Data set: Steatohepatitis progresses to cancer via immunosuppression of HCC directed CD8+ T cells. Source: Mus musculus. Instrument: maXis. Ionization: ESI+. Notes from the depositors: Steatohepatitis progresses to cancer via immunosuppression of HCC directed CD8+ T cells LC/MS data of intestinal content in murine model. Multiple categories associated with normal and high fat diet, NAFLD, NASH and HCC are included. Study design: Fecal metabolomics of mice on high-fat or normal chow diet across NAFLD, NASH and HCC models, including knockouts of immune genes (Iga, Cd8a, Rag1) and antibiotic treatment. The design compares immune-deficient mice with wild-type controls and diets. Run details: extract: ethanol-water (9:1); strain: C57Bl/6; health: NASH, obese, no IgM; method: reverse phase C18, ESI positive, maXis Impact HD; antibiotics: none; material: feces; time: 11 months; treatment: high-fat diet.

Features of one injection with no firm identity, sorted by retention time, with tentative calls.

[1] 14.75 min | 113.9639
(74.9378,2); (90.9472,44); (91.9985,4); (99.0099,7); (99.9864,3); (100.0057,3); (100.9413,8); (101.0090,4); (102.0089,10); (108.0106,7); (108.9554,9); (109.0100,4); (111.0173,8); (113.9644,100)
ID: Reads as inorganic or metal-containing ion. Confidence 0.80.

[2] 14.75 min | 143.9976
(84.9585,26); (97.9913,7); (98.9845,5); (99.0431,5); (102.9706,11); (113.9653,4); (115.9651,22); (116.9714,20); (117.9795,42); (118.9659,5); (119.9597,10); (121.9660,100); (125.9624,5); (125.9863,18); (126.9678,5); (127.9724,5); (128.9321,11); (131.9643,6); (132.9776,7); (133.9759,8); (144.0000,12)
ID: Reads as inorganic or metal-containing ion. Confidence 0.80.

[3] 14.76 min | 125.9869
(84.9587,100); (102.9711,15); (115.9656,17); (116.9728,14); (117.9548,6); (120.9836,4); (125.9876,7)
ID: Reads as inorganic or metal-containing ion. Confidence 0.80.

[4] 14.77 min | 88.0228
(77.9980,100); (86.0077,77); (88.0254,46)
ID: Composition C3H6NS+; not identified further. A better scan would help confirm this.

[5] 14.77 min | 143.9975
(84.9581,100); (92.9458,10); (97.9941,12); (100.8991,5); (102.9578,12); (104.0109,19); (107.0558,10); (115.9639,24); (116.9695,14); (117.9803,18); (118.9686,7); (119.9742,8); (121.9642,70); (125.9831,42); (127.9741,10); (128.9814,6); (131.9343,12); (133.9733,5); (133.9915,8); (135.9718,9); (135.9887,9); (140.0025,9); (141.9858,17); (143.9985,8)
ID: Reads as inorganic or metal-containing ion. Confidence 0.80.

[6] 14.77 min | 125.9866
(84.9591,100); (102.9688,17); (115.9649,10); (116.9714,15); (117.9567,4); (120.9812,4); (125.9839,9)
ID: Reads as inorganic or metal-containing ion. Confidence 0.80.

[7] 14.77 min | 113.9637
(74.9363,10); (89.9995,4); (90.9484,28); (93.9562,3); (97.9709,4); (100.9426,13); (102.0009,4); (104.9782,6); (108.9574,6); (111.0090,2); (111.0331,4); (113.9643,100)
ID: Reads as inorganic or metal-containing ion. Confidence 0.80.

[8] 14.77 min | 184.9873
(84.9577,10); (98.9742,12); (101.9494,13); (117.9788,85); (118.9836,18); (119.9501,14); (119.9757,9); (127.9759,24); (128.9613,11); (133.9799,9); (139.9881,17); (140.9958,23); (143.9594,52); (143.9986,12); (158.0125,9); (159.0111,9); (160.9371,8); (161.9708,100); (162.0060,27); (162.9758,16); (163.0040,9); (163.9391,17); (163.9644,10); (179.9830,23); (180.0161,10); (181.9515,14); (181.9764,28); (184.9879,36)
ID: Reads as inorganic or metal-containing ion. Confidence 0.80.
